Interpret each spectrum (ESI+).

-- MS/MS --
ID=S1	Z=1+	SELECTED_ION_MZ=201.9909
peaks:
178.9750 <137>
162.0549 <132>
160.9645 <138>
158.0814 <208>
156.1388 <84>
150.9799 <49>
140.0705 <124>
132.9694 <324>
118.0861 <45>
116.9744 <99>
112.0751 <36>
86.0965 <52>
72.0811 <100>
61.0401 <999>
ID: Unknown. Retention time: 37 s.

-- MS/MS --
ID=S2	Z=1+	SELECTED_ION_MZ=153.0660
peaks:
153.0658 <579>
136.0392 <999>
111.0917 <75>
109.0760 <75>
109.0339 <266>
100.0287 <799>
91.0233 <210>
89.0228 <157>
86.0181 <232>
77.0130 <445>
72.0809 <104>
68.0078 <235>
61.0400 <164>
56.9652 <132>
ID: Likely formula C7H8N2O2 ([M+H]+, ion C7H9N2O2+). Retention time: 42 s.

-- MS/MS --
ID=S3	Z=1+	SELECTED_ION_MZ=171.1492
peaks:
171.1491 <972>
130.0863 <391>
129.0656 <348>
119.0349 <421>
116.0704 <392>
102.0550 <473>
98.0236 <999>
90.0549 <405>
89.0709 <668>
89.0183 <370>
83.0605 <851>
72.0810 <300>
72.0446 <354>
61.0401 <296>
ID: Tentative composition C9H19N2O+. This spectrum alone may not be enough to confirm it. Some main peaks are unassigned, so the spectrum may be mixed. Retention time: 42 s.

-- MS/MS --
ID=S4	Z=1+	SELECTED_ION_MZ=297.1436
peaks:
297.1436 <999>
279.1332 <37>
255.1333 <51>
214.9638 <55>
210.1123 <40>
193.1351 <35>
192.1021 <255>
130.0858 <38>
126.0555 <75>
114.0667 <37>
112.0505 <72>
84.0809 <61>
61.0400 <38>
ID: Likely formula C14H20N2O5 ([M+H]+, ion C14H21N2O5+). Likely class: Carboxylic acids and derivatives. This scan alone may not settle the call. Retention time: 43 s.
Possible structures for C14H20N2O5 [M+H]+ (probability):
- 6% CC(=O)NC(CCCCn1cc(O)c(=O)cc1C)C(=O)O (in silico)
- 4% CC(=O)NC(CCCCn1ccc(=O)c(O)c1C)C(=O)O (in silico)
- 3% CC(=O)NC(CCCCNCC(=O)c1ccco1)C(=O)O (in silico)
- 87% not listed
Peak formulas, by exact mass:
- 84.0809 = C5H10N+
- 126.0555 = C6H8NO2+ loss of C8H13NO3
- 130.0858 = C6H12NO2+ loss of C8H9NO3
- 192.1021 = C11H14NO2+ loss of C3H7NO3
- 210.1123 = C11H16NO3+ loss of C3H5NO2
- 255.1333 = C12H19N2O4+ loss of C2H2O
- 279.1332 = C14H19N2O4+ loss of H2O
- 297.1436 = C14H21N2O5+ precursor

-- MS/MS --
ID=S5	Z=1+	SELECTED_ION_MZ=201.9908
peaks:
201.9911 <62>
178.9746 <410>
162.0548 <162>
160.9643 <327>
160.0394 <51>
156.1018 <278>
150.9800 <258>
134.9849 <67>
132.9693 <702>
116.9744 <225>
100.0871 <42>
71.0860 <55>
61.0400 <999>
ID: Likely inorganic or metal-containing ion. This scan alone may not settle the call. Retention time: 47 s.

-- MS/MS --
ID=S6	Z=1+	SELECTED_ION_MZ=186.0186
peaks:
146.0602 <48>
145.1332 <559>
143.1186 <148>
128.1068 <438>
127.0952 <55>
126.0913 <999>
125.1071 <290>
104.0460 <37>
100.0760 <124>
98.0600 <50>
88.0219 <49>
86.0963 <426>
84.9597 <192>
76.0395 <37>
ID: No confident match or formula. Retention time: 48 s.

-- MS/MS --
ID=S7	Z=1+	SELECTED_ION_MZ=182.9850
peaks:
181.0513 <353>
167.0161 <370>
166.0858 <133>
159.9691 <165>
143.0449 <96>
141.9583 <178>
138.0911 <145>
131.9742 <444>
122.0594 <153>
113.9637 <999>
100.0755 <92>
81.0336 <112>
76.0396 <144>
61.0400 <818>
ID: Likely inorganic or metal-containing ion. This scan alone may not settle the call. Retention time: 48 s.

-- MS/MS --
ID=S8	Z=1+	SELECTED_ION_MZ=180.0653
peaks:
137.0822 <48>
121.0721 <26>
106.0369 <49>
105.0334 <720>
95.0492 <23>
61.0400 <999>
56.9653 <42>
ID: Ion formula C9H10NO3+; adduct and structure open. Some main peaks are unassigned, so the spectrum may be mixed. Retention time: 52 s.

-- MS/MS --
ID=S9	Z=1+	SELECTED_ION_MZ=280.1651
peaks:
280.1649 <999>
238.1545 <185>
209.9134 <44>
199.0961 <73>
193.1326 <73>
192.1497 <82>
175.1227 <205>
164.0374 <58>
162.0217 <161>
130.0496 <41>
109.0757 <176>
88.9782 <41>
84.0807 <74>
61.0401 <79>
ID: Tentative composition C14H22N3O3+. This scan alone may not settle the call. Retention time: 52 s.
Peak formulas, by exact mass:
- 84.0807 = C5H10N+ loss of C9H12N2O3
- 109.0757 = C6H9N2+ loss of C8H13NO3
- 130.0496 = C5H8NO3+ loss of C9H14N2
- 175.1227 = C11H15N2+ loss of C3H7NO3
- 192.1497 = C11H18N3+ loss of C3H4O3
- 193.1326 = C11H17N2O+ loss of C3H5NO2
- 238.1545 = C12H20N3O2+ loss of C2H2O
- 280.1649 = C14H22N3O3+ precursor

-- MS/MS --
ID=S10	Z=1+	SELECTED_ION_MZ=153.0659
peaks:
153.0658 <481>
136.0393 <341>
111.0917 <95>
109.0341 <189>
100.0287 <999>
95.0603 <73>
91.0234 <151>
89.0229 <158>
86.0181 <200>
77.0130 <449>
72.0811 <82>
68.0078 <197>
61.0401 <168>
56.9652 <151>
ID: Likely formula C7H8N2O2 ([M+H]+, ion C7H9N2O2+). Some main peaks are unassigned, so the spectrum may be mixed. Retention time: 52 s.

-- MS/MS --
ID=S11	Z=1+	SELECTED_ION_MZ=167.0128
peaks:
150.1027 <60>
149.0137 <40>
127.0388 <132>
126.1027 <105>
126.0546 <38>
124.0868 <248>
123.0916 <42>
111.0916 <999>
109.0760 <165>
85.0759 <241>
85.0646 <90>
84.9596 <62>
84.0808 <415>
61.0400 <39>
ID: Unassigned. Retention time: 53 s.

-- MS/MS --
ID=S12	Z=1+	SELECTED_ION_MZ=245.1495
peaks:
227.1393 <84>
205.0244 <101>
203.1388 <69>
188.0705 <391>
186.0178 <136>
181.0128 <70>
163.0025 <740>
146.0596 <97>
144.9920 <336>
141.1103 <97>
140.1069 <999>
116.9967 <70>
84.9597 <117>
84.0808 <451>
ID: Likely formula C11H20N2O4 ([M+H]+, ion C11H21N2O4+). Some main peaks are unassigned, so the spectrum may be mixed. Retention time: 55 s.

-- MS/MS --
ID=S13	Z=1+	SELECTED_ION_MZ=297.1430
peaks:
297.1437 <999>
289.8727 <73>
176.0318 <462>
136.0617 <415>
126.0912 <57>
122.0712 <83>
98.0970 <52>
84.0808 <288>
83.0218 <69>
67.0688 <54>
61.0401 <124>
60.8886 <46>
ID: Tentative composition C14H21N2O5+. This scan alone may not settle the call. Retention time: 57 s.

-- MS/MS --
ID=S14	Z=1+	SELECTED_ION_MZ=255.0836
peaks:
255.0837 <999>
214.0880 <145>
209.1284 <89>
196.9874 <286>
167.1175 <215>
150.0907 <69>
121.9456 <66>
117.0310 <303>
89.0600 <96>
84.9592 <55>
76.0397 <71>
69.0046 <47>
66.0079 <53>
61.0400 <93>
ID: Tentative composition C10H16NaO6+. This ion alone may not settle the call. Retention time: 59 s.

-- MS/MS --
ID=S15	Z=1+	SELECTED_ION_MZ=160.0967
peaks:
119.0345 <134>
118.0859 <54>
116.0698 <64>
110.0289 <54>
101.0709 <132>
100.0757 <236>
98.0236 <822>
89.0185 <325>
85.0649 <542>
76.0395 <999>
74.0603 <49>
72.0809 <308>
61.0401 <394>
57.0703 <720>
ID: Likely formula C7H13NO3 ([M+H]+, ion C7H14NO3+). This scan alone may not settle the call. Retention time: 62 s.
Peak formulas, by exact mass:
- 57.0703 = C4H9+ loss of C3H5NO3
- 72.0809 = C4H10N+ loss of C3H4O3
- 74.0603 = C3H8NO+ loss of C4H6O2
- 76.0395 = C2H6NO2+ loss of C5H8O
- 85.0649 = C5H9O+ loss of C2H5NO2
- 98.0236 = C4H4NO2+ loss of C3H10O
- 100.0757 = C5H10NO+ loss of C2H4O2
- 116.0698 = C5H10NO2+ loss of C2H4O
- 118.0859 = C5H12NO2+ loss of C2H2O

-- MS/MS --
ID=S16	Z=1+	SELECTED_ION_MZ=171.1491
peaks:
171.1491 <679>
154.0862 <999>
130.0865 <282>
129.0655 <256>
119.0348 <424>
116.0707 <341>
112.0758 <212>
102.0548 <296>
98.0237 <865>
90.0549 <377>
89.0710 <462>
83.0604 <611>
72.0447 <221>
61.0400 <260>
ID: Tentative composition C9H19N2O+. This spectrum alone may not be enough to confirm it. Some main peaks are unassigned, so the spectrum may be mixed. Retention time: 63 s.

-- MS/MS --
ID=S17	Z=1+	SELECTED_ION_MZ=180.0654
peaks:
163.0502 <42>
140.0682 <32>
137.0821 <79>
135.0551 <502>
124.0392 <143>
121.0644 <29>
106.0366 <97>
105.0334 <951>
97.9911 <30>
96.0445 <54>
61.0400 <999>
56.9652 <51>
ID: Tentative composition C9H10NO3+. Some main peaks are unassigned, so the spectrum may be mixed. Retention time: 65 s.

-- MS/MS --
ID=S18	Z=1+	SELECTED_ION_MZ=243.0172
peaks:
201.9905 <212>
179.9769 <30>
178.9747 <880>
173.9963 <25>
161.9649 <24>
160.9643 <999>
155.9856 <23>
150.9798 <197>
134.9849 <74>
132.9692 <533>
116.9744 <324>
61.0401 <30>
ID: Likely inorganic or metal-containing ion. Retention time: 66 s.

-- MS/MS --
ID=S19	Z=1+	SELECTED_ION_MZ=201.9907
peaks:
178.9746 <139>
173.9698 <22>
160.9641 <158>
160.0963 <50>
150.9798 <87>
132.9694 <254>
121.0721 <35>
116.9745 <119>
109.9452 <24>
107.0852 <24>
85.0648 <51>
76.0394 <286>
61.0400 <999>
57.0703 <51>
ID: Likely inorganic or metal-containing ion. This scan alone may not settle the call. Retention time: 68 s.

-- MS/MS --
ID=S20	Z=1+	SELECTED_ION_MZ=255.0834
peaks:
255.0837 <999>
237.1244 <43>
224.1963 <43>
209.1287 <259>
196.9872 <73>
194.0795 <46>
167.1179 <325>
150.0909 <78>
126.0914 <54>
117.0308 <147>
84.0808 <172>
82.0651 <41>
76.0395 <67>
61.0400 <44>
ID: Low-mass fragments fit 84.0808 C5H10N+, 82.0651 C5H8N+, 76.0395 C2H6NO2+. Possible markers: 84.0808 (lysine or pipecolate immonium). Retention time: 69 s.

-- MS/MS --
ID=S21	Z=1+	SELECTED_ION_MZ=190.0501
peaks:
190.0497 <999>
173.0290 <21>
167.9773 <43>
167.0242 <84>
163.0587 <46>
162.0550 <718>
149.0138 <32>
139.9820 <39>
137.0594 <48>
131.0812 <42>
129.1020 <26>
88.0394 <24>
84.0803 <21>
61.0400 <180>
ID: Likely formula C10H7NO3 ([M+H]+, ion C10H8NO3+). This scan alone may not settle the call. Retention time: 71 s.
Possible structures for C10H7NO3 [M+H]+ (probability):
- 29% Kynurenic acid, O=C(O)c1cc(=O)c2ccccc2[nH]1
- 3% 8-hydroxy-2-quinolinecarboxylic acid, O=C(O)c1ccc2cccc(O)c2n1
- 68% not listed
Peak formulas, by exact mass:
- 162.0550 = C9H8NO2+ loss of CO
- 190.0497 = C10H8NO3+ precursor

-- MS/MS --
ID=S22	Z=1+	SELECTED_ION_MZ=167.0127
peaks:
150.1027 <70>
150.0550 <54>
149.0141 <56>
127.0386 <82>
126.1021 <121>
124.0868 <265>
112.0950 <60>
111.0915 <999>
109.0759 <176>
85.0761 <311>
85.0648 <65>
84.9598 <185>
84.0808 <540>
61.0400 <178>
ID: Unknown. Retention time: 75 s.

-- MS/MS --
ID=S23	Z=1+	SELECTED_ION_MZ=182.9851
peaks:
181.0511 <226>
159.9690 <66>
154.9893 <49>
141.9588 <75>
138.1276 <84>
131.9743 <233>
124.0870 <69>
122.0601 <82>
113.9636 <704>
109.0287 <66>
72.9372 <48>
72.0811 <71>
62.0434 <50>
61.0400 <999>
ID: Likely inorganic or metal-containing ion. This scan alone may not settle the call. Retention time: 75 s.

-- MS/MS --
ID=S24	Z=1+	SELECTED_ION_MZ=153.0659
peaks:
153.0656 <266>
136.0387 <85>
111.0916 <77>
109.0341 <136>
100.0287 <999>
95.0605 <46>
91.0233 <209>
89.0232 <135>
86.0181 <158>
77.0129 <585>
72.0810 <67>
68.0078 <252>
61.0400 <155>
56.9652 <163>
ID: Likely formula C7H8N2O2 ([M+H]+, ion C7H9N2O2+). Some main peaks are unassigned, so the spectrum may be mixed. Retention time: 76 s.

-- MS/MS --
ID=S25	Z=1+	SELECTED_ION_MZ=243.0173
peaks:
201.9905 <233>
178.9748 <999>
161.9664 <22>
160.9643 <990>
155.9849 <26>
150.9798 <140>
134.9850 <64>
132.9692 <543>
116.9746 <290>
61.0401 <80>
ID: Likely inorganic or metal-containing ion. Retention time: 76 s.

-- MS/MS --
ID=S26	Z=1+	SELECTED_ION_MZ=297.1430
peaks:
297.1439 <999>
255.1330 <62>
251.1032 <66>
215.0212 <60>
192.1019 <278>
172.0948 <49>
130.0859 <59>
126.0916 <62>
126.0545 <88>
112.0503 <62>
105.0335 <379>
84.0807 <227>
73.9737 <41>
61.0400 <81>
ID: Tentative composition C14H21N2O5+. Retention time: 78 s.
Peak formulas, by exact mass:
- 84.0807 = C5H10N+
- 105.0335 = C7H5O+ loss of C7H16N2O4
- 126.0545 = C6H8NO2+ loss of C8H13NO3
- 126.0916 = C7H12NO+ loss of C7H9NO4
- 130.0859 = C6H12NO2+ loss of C8H9NO3
- 192.1019 = C11H14NO2+ loss of C3H7NO3
- 251.1032 = C12H15N2O4+ loss of C2H6O
- 255.1330 = C12H19N2O4+ loss of C2H2O
- 297.1439 = C14H21N2O5+ precursor

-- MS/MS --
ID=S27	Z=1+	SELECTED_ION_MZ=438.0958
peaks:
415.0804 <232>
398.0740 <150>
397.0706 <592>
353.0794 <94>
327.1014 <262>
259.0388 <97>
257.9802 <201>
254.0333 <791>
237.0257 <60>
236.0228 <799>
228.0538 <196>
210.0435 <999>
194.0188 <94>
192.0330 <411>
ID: Ranked ion formulas (unconfirmed): C18H20N3O8S+, score 0.46. Retention time: 81 s.

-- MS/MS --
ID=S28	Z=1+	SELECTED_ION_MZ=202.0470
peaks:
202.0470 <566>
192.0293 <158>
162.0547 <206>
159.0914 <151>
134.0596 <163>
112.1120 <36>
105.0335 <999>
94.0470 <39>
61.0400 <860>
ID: Likely Hippuric acid, O=C(O)CNC(=O)c1ccccc1 (C9H9NO3, [M+Na]+). Likely class: Benzene and substituted derivatives. This ion alone may not settle the call. Retention time: 81 s.
Peak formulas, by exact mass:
- 105.0335 = C7H5O+ benzoyl
- 134.0596 = C8H8NO+ (piece *CNC(=O)c1ccccc1)
- 162.0547 = C9H8NO2+ loss of HNaO
- 202.0470 = C9H9NNaO3+ precursor

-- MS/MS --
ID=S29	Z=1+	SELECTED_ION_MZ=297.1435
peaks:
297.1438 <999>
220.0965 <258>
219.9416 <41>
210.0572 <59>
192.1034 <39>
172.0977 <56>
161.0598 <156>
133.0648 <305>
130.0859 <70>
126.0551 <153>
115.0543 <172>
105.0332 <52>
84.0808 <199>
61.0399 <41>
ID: Likely formula C14H20N2O5 ([M+H]+, ion C14H21N2O5+). Likely class: Carboxylic acids and derivatives. This scan alone may not settle the call. Retention time: 91 s.
Possible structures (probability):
- 5% CC(=O)NC(CCCCn1ccc(=O)c(O)c1C)C(=O)O as [M+H]+ (in silico)
- 5% CC(=O)NC(CCCC[n+]1cc(O)cc(CO)c1)C(=O)O as [M]+
- 4% CC(=O)NC(CCCCn1cc(O)c(=O)cc1C)C(=O)O as [M+H]+ (in silico)
- 86% not listed
Peak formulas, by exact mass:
- 84.0808 = C5H10N+
- 105.0332 = C7H5O+ loss of C7H16N2O4
- 115.0543 = C9H7+ loss of C5H14N2O5
- 126.0551 = C6H8NO2+ loss of C8H13NO3
- 130.0859 = C6H12NO2+ loss of C8H9NO3
- 133.0648 = C9H9O+ loss of C5H12N2O4
- 161.0598 = C10H9O2+ loss of C4H12N2O3
- 220.0965 = C12H14NO3+ loss of C2H7NO2
- 297.1438 = C14H21N2O5+ precursor

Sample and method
Organism or sample type: Rattus norvegicus
Mass spectrometer: Q Exactive
Preparation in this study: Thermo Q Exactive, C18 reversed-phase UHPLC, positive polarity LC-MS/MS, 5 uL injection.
Sample metadata: material: urine; method: C18 RP-UHPLC, Q Exactive, positive mode
Keywords: Urine, Plasma, metabolomics
